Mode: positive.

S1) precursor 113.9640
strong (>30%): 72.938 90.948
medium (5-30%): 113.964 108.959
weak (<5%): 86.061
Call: Probably not a sample metabolite as such: iron adduct ion, FeC2H4NO+. It comes off at 4.5 min.

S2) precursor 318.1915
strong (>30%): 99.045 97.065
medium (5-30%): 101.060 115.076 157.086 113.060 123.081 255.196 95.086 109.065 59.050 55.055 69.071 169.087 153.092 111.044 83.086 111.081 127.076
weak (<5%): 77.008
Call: Ion C15H28NO6+, likely [M+NH4]+ of C15H24O6; structure open. It comes off at 6.0 min.

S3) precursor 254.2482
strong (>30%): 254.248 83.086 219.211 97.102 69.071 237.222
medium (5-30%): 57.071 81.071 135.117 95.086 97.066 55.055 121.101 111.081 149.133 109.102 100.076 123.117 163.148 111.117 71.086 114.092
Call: Precursor loses NH3 to 237.222, H2O + NH3 to 219.211. Ion C16H32NO+, likely [M+H]+ of C16H31NO; structure open. Class: Fatty Acyls. It comes off at 7.0 min.

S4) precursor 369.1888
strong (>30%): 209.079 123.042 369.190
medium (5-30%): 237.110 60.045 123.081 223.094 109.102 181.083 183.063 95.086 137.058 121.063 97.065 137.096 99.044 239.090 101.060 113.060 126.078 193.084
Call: Fragments with one fitting formula: 137.096 C9H13O+, 113.060 C6H9O2+, 109.102 C8H13+, 101.060 C5H9O2+, 99.044 C5H7O2+, 97.065 C6H9O+, 95.086 C7H11+. No confident formula. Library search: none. It comes off at 8.3 min.

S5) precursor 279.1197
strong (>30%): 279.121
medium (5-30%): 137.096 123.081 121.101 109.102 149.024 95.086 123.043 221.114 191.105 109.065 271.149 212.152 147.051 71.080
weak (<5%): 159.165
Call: Fragments with one fitting formula: 137.096 C9H13O+, 121.101 C9H13+, 109.102 C8H13+, 109.065 C7H9O+, 95.086 C7H11+. Candidate ion formulas, none certain: C11H23N2O2S2+ (60% of fragment height). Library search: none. It comes off at 8.9 min.

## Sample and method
Mass spectrometer: Q Exactive
Study design: Human fecal samples collected from participants at several sites over a series of study days, analysed by untargeted LC-MS/MS. This follow-up extends an earlier dataset; the design appears to be a time series per participant, with blanks, standards and wash runs for quality control.
Sample metadata: method: C18 RP-UHPLC, positive LC-MS/MS, Q Exactive; run type: blank
Dataset: SEED - Hyperbaric Follow-Up Nov 2020
